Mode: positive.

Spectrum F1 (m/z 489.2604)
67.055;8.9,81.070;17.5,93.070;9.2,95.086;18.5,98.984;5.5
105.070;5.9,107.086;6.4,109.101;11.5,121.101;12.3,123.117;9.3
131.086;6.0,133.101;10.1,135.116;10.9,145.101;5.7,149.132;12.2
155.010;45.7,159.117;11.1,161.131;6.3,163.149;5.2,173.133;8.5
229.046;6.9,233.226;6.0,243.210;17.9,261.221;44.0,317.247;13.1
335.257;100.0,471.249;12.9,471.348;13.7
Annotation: Ion formula probably C24H42O8P+. Likely class: Glycerophospholipids. Retention time: 392 s.
Peak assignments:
- 67.055 = C5H7+
- 81.070 = C6H9+
- 93.070 = C7H9+
- 95.086 = C7H11+
- 98.984 = H4O4P+
- 105.070 = C8H9+
- 107.086 = C8H11+
- 109.101 = C8H13+
- 121.101 = C9H13+
- 123.117 = C9H15+
- 131.086 = C10H11+
- 133.101 = C10H13+
- 135.116 = C10H15+
- 145.101 = C11H13+
- 149.132 = C11H17+
- 155.010 = C3H8O5P+
- 159.117 = C12H15+
- 163.149 = C12H19+
- 173.133 = C13H17+
- 229.046 = C6H14O7P+
- 233.226 = C17H29+
- 243.210 = C18H27+
- 261.221 = C18H29O+
- 317.247 = C21H33O2+
- 335.257 = C21H35O3+
- 471.249 = C24H40O7P+ loss of H2O

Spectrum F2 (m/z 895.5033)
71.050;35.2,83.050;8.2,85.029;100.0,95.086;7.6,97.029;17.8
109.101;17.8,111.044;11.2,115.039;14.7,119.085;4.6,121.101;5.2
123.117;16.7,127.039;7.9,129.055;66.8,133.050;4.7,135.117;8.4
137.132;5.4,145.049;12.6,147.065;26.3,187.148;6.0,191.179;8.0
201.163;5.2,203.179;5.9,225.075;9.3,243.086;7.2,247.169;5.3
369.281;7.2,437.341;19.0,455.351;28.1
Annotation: Ion formula probably C47H75O16+. Retention time: 388 s.
Peak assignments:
- 71.050 = C4H7O+
- 83.050 = C5H7O+
- 85.029 = C4H5O2+
- 95.086 = C7H11+
- 97.029 = C5H5O2+
- 109.101 = C8H13+
- 111.044 = C6H7O2+
- 115.039 = C5H7O3+
- 119.085 = C9H11+
- 121.101 = C9H13+
- 123.117 = C9H15+
- 127.039 = C6H7O3+
- 129.055 = C6H9O3+
- 133.050 = C5H9O4+
- 135.117 = C10H15+
- 137.132 = C10H17+
- 145.049 = C6H9O4+
- 147.065 = C6H11O4+
- 187.148 = C14H19+
- 191.179 = C14H23+
- 201.163 = C15H21+
- 203.179 = C15H23+
- 225.075 = C11H13O5+
- 243.086 = C11H15O6+
- 247.169 = C16H23O2+
- 437.341 = C30H45O2+
- 455.351 = C30H47O3+

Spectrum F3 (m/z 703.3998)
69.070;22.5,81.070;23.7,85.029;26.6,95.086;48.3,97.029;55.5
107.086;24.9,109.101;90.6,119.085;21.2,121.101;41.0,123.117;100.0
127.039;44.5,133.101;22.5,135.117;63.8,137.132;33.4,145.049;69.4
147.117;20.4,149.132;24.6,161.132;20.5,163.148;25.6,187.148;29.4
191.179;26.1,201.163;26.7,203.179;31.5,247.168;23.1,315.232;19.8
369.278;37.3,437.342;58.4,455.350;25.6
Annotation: Fragments with one fitting formula: 163.148 C12H19+, 161.132 C12H17+, 149.132 C11H17+, 147.117 C11H15+, 137.132 C10H17+, 135.117 C10H15+, 133.101 C10H13+, 127.039 C6H7O3+, 123.117 C9H15+, 121.101 C9H13+, 119.085 C9H11+, 109.101 C8H13+, 107.086 C8H11+, 97.029 C5H5O2+, 95.086 C7H11+, 85.029 C4H5O2+, 81.070 C6H9+, 69.070 C5H9+. Tentative formulas, best first: C46H55O6+, score 0.35. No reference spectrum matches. Retention time: 388 s.

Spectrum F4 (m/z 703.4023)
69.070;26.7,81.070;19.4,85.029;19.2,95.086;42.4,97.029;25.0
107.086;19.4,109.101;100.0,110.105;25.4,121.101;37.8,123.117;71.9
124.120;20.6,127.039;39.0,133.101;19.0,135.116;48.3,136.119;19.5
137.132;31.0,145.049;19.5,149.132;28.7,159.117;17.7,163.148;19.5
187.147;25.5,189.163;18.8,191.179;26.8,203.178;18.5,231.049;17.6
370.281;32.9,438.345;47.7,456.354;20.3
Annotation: Fragments with one fitting formula: 163.148 C12H19+, 159.117 C12H15+, 149.132 C11H17+, 137.132 C10H17+, 135.116 C10H15+, 133.101 C10H13+, 127.039 C6H7O3+, 123.117 C9H15+, 121.101 C9H13+, 109.101 C8H13+, 107.086 C8H11+, 97.029 C5H5O2+, 95.086 C7H11+, 85.029 C4H5O2+, 81.070 C6H9+, 69.070 C5H9+. No confident formula. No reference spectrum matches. Retention time: 385 s.

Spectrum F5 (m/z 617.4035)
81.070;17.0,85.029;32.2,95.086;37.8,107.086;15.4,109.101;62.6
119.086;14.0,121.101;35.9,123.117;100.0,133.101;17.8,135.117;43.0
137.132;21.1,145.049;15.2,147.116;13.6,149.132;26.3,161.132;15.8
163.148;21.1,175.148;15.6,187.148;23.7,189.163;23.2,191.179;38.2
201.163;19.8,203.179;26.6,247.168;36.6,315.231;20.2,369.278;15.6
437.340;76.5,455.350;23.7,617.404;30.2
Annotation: C36H57O8+; most likely C36H56O8 as [M+H]+. No structure assigned. Retention time: 386 s.
Ranked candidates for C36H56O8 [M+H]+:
- CC(C)=CC1C=C(C2CCC3(C)C2CCC2C4(C)CCC(OC5OC(CO)C(O)C(O)C5O)C(C)(C)C4CCC23C)C(=O)O1 (0.10)
- not listed (0.90)
Peak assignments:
- 81.070 = C6H9+
- 85.029 = C4H5O2+
- 95.086 = C7H11+
- 107.086 = C8H11+
- 109.101 = C8H13+
- 119.086 = C9H11+
- 121.101 = C9H13+
- 123.117 = C9H15+
- 133.101 = C10H13+
- 135.117 = C10H15+
- 137.132 = C10H17+
- 145.049 = C6H9O4+
- 147.116 = C11H15+
- 149.132 = C11H17+
- 161.132 = C12H17+
- 163.148 = C12H19+
- 175.148 = C13H19+
- 187.148 = C14H19+
- 189.163 = C14H21+
- 191.179 = C14H23+
- 201.163 = C15H21+
- 203.179 = C15H23+
- 247.168 = C16H23O2+
- 315.231 = C21H31O2+
- 369.278 = C25H37O2+
- 437.340 = C30H45O2+
- 455.350 = C30H47O3+
- 617.404 = precursor

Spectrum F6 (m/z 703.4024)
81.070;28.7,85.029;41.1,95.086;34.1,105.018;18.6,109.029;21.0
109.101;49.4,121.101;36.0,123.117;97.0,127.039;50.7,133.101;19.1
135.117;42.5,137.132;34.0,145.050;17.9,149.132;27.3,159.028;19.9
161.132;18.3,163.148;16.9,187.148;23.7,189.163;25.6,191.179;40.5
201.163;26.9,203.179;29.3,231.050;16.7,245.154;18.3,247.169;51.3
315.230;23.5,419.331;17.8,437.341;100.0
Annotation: Ion formula probably C37H60NaO11+. Another ion of the same compound would help confirm this. Retention time: 392 s.
Peak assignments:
- 81.070 = C6H9+
- 85.029 = C4H5O2+
- 95.086 = C7H11+
- 105.018 = C3H5O4+
- 109.029 = C6H5O2+
- 109.101 = C8H13+
- 121.101 = C9H13+
- 123.117 = C9H15+
- 127.039 = C6H7O3+
- 133.101 = C10H13+
- 135.117 = C10H15+
- 137.132 = C10H17+
- 145.050 = C6H9O4+
- 149.132 = C11H17+
- 159.028 = C6H7O5+
- 161.132 = C12H17+
- 163.148 = C12H19+
- 187.148 = C14H19+
- 189.163 = C14H21+
- 191.179 = C14H23+
- 201.163 = C15H21+
- 203.179 = C15H23+
- 231.050 = C9H11O7+
- 245.154 = C16H21O2+
- 247.169 = C16H23O2+
- 315.230 = C19H32NaO2+
- 419.331 = C30H43O+

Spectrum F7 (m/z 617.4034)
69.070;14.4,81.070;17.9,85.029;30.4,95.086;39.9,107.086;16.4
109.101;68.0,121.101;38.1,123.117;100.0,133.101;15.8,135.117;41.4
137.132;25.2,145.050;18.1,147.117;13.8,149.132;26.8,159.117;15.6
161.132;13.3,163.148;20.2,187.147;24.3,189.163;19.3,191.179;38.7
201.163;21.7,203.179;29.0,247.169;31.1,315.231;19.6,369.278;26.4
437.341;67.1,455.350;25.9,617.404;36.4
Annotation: C36H57O8+; most likely C36H56O8 as [M+H]+. No structure assigned. Retention time: 387 s.
Ranked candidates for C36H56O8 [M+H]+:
- CC(C)=CC1C=C(C2CCC3(C)C2CCC2C4(C)CCC(OC5OC(CO)C(O)C(O)C5O)C(C)(C)C4CCC23C)C(=O)O1 (0.10)
- not listed (0.90)
Peak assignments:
- 69.070 = C5H9+
- 81.070 = C6H9+
- 85.029 = C4H5O2+
- 95.086 = C7H11+
- 107.086 = C8H11+
- 109.101 = C8H13+
- 121.101 = C9H13+
- 123.117 = C9H15+
- 133.101 = C10H13+
- 135.117 = C10H15+
- 137.132 = C10H17+
- 145.050 = C6H9O4+
- 147.117 = C11H15+
- 149.132 = C11H17+
- 159.117 = C12H15+
- 161.132 = C12H17+
- 163.148 = C12H19+
- 187.147 = C14H19+
- 189.163 = C14H21+
- 191.179 = C14H23+
- 201.163 = C15H21+
- 203.179 = C15H23+
- 247.169 = C16H23O2+
- 315.231 = C21H31O2+
- 369.278 = C25H37O2+
- 437.341 = C30H45O2+
- 455.350 = C30H47O3+
- 617.404 = precursor

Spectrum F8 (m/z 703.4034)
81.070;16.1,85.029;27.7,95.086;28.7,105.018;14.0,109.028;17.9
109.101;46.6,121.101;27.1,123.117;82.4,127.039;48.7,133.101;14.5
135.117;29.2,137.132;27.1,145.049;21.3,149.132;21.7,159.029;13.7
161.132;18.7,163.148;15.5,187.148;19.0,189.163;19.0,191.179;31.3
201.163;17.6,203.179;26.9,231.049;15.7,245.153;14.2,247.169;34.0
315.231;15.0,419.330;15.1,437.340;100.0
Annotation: Ion formula probably C37H60NaO11+. Another ion of the same compound would help confirm this. Retention time: 393 s.
Peak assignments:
- 81.070 = C6H9+
- 85.029 = C4H5O2+
- 95.086 = C7H11+
- 105.018 = C3H5O4+
- 109.028 = C6H5O2+
- 109.101 = C8H13+
- 121.101 = C9H13+
- 123.117 = C9H15+
- 127.039 = C6H7O3+
- 133.101 = C10H13+
- 135.117 = C10H15+
- 137.132 = C10H17+
- 145.049 = C6H9O4+
- 149.132 = C11H17+
- 159.029 = C6H7O5+
- 161.132 = C12H17+
- 163.148 = C12H19+
- 187.148 = C14H19+
- 189.163 = C14H21+
- 191.179 = C14H23+
- 201.163 = C15H21+
- 203.179 = C15H23+
- 231.049 = C9H11O7+
- 245.153 = C16H21O2+
- 247.169 = C16H23O2+
- 315.231 = C21H31O2+

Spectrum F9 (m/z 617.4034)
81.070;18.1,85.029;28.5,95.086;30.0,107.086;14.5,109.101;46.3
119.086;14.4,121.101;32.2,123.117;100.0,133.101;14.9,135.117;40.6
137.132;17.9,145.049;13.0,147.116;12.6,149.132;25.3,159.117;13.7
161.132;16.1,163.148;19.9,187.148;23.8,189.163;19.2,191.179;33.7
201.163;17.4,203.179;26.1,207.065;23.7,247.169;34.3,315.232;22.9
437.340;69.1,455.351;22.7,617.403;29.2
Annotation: C36H57O8+; most likely C36H56O8 as [M+H]+. No structure assigned. Retention time: 397 s.
Ranked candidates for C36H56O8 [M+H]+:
- CC(C)=CC1C=C(C2CCC3(C)C2CCC2C4(C)CCC(OC5OC(CO)C(O)C(O)C5O)C(C)(C)C4CCC23C)C(=O)O1 (0.10)
- not listed (0.90)
Peak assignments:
- 81.070 = C6H9+
- 85.029 = C4H5O2+
- 95.086 = C7H11+
- 107.086 = C8H11+
- 109.101 = C8H13+
- 119.086 = C9H11+
- 121.101 = C9H13+
- 123.117 = C9H15+
- 133.101 = C10H13+
- 135.117 = C10H15+
- 137.132 = C10H17+
- 145.049 = C6H9O4+
- 147.116 = C11H15+
- 149.132 = C11H17+
- 159.117 = C12H15+
- 161.132 = C12H17+
- 163.148 = C12H19+
- 187.148 = C14H19+
- 189.163 = C14H21+
- 191.179 = C14H23+
- 201.163 = C15H21+
- 203.179 = C15H23+
- 207.065 = C11H11O4+
- 247.169 = C16H23O2+
- 315.232 = C21H31O2+
- 437.340 = C30H45O2+
- 455.351 = C30H47O3+
- 617.403 = precursor

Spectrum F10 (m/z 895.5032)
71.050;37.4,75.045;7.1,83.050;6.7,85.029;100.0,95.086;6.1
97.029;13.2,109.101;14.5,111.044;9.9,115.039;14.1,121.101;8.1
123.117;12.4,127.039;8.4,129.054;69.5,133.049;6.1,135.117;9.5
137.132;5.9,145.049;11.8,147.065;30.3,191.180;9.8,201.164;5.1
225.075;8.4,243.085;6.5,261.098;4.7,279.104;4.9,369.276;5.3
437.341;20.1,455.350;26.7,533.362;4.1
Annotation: Ion formula probably C47H75O16+. Retention time: 389 s.
Peak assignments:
- 71.050 = C4H7O+
- 75.045 = C3H7O2+
- 83.050 = C5H7O+
- 85.029 = C4H5O2+
- 95.086 = C7H11+
- 97.029 = C5H5O2+
- 109.101 = C8H13+
- 111.044 = C6H7O2+
- 115.039 = C5H7O3+
- 121.101 = C9H13+
- 123.117 = C9H15+
- 127.039 = C6H7O3+
- 129.054 = C6H9O3+
- 133.049 = C5H9O4+
- 135.117 = C10H15+
- 137.132 = C10H17+
- 145.049 = C6H9O4+
- 147.065 = C6H11O4+
- 191.180 = C14H23+
- 201.164 = C15H21+
- 225.075 = C11H13O5+
- 243.085 = C11H15O6+
- 261.098 = C11H17O7+
- 437.341 = C30H45O2+
- 455.350 = C30H47O3+
- 533.362 = C35H49O4+

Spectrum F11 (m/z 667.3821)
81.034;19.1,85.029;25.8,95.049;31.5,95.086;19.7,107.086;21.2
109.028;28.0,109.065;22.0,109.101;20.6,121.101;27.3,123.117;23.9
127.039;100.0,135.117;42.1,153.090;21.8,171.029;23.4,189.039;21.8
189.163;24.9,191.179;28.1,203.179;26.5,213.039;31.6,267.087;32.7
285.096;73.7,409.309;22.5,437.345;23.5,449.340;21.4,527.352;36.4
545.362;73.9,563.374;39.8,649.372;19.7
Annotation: Losses from the precursor: H2O to 649.372. Tentative formulas, best first: C39H55O9+, score 0.78; C37H56NaO9+, score 0.19. The first would be C39H54O9 as [M+H]+. Under C39H55O9+: fragments: 649.372 C39H53O8+, 563.374 C36H51O5+, 545.362 C36H49O4+, 527.352 C36H47O3+, 449.340 C31H45O2+, 409.309 C28H41O2+, 285.096 C13H17O7+, 267.087 C13H15O6+, 213.039 C9H9O6+, 203.179 C15H23+, 191.179 C14H23+, 189.163 C14H21+, 189.039 C7H9O6+, 171.029 C7H7O5+, 153.090 C9H13O2+, 135.117 C10H15+, 127.039 C6H7O3+, 123.117 C9H15+, 121.101 C9H13+, 109.101 C8H13+, 109.065 C7H9O+, 109.028 C6H5O2+, 107.086 C8H11+, 95.086 C7H11+, 95.049 C6H7O+, 85.029 C4H5O2+, 81.034 C5H5O+. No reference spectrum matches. Retention time: 394 s.

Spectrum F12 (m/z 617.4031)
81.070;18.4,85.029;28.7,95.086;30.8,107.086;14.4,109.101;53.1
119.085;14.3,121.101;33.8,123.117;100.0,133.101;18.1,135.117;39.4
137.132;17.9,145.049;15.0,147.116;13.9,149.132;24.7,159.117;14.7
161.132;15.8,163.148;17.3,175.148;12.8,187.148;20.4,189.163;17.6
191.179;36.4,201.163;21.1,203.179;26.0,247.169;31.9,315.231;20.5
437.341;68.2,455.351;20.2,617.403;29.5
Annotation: C36H57O8+; most likely C36H56O8 as [M+H]+. No structure assigned. Retention time: 394 s.
Ranked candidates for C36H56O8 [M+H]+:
- CC(C)=CC1C=C(C2CCC3(C)C2CCC2C4(C)CCC(OC5OC(CO)C(O)C(O)C5O)C(C)(C)C4CCC23C)C(=O)O1 (0.10)
- not listed (0.90)
Peak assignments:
- 81.070 = C6H9+
- 85.029 = C4H5O2+
- 95.086 = C7H11+
- 107.086 = C8H11+
- 109.101 = C8H13+
- 119.085 = C9H11+
- 121.101 = C9H13+
- 123.117 = C9H15+
- 133.101 = C10H13+
- 135.117 = C10H15+
- 137.132 = C10H17+
- 145.049 = C6H9O4+
- 147.116 = C11H15+
- 149.132 = C11H17+
- 159.117 = C12H15+
- 161.132 = C12H17+
- 163.148 = C12H19+
- 175.148 = C13H19+
- 187.148 = C14H19+
- 189.163 = C14H21+
- 191.179 = C14H23+
- 201.163 = C15H21+
- 203.179 = C15H23+
- 247.169 = C16H23O2+
- 315.231 = C21H31O2+
- 437.341 = C30H45O2+
- 455.351 = C30H47O3+
- 617.403 = precursor

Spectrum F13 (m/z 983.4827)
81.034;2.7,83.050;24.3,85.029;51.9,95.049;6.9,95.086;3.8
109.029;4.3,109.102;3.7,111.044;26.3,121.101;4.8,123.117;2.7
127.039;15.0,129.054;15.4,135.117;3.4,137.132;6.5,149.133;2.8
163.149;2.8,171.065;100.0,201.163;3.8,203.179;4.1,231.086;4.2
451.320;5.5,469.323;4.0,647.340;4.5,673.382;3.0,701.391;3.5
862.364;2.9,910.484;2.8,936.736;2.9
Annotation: Ion formula probably C47H76NaO20+. Another ion of the same compound would help confirm this. Retention time: 391 s.
Peak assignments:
- 83.050 = C5H7O+
- 85.029 = C4H5O2+
- 95.049 = C6H7O+
- 109.029 = C6H5O2+
- 111.044 = C6H7O2+
- 121.101 = C9H13+
- 127.039 = C6H7O3+
- 129.054 = C6H9O3+
- 137.132 = C10H17+
- 171.065 = C8H11O4+
- 203.179 = C15H23+
- 231.086 = C10H15O6+

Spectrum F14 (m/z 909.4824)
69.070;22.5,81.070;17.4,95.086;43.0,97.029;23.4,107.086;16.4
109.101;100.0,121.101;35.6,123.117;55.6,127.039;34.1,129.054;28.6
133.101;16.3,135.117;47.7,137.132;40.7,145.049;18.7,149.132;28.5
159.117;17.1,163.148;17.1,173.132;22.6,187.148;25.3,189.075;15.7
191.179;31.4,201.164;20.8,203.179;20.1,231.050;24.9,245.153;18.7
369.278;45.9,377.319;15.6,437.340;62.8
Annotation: Fragments with one fitting formula: 173.132 C13H17+, 163.148 C12H19+, 159.117 C12H15+, 149.132 C11H17+, 137.132 C10H17+, 135.117 C10H15+, 133.101 C10H13+, 123.117 C9H15+, 121.101 C9H13+, 109.101 C8H13+, 107.086 C8H11+, 97.029 C5H5O2+, 95.086 C7H11+, 81.070 C6H9+, 69.070 C5H9+. No confident formula. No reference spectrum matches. Retention time: 385 s.

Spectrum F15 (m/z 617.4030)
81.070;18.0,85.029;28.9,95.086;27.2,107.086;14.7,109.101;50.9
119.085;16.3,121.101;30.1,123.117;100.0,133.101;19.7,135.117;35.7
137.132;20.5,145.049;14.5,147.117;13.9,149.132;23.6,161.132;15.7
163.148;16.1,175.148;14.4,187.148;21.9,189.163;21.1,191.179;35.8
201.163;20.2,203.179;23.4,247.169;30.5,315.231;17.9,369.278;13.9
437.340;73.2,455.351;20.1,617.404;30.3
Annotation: C36H57O8+; most likely C36H56O8 as [M+H]+. No structure assigned. Retention time: 395 s.
Ranked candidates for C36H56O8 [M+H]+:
- CC(C)=CC1C=C(C2CCC3(C)C2CCC2C4(C)CCC(OC5OC(CO)C(O)C(O)C5O)C(C)(C)C4CCC23C)C(=O)O1 (0.10)
- not listed (0.90)
Peak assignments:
- 81.070 = C6H9+
- 85.029 = C4H5O2+
- 95.086 = C7H11+
- 107.086 = C8H11+
- 109.101 = C8H13+
- 119.085 = C9H11+
- 121.101 = C9H13+
- 123.117 = C9H15+
- 133.101 = C10H13+
- 135.117 = C10H15+
- 137.132 = C10H17+
- 145.049 = C6H9O4+
- 147.117 = C11H15+
- 149.132 = C11H17+
- 161.132 = C12H17+
- 163.148 = C12H19+
- 175.148 = C13H19+
- 187.148 = C14H19+
- 189.163 = C14H21+
- 191.179 = C14H23+
- 201.163 = C15H21+
- 203.179 = C15H23+
- 247.169 = C16H23O2+
- 315.231 = C21H31O2+
- 369.278 = C25H37O2+
- 437.340 = C30H45O2+
- 455.351 = C30H47O3+
- 617.404 = precursor

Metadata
Species: Ceanothus americanus
Instrument: Orbitrap Fusion
Study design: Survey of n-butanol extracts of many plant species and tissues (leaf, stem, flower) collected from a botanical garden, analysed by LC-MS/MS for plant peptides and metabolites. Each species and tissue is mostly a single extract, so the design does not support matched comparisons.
Setting: botanical garden, adult live plants
Material: flower
Project: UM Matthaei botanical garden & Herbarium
Keywords: Plant peptides
